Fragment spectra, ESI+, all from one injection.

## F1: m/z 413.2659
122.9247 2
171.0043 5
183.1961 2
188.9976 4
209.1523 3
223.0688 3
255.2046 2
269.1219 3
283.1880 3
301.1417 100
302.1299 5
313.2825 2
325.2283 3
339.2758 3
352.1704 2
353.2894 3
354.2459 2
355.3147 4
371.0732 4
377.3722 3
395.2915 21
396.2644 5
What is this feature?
Tentatively Diisooctyl phthalate, CC(C)CCCCCOC(=O)c1ccccc1C(=O)OCCCCCC(C)C or a related isomer (C24H38O4, [M+Na]+). Likely class: Benzene and substituted derivatives. Confidence 0.58. Retention 11.1 min.
Structure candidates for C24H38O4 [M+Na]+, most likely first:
  Dioctyl Phthalate, CCCCCCCCOC(=O)c1ccccc1C(=O)OCCCCCCCC 12%
  Diisooctyl phthalate, CC(C)CCCCCOC(=O)c1ccccc1C(=O)OCCCCCC(C)C 10%
  CCCCCCC(C)OC(=O)c1ccccc1C(=O)OC(C)CCCCCC 5%
  other 73%

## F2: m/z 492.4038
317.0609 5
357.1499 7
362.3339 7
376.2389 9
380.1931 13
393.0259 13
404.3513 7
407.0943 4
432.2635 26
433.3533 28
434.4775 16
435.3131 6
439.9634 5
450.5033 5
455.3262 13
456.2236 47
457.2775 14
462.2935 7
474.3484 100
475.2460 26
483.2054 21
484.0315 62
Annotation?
Best ion formula, uncertain: C30H54NO4+. Some main peaks are unassigned, so the spectrum may be mixed. Retention 11.7 min.

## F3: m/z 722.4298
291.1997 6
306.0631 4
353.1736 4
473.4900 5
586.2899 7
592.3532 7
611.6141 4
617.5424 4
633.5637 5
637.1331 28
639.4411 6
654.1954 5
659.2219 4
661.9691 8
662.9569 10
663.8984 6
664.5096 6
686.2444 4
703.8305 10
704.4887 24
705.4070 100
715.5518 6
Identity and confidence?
Ranked ion formulas (unconfirmed): C35H64NO14+ (24% of fragment height). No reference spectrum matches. Retention 12.1 min.

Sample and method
Mass spectrometer: LTQ Velos ETD
Method: LC-MS/MS lipidomics positive mode
Run type: pooled QC
Project: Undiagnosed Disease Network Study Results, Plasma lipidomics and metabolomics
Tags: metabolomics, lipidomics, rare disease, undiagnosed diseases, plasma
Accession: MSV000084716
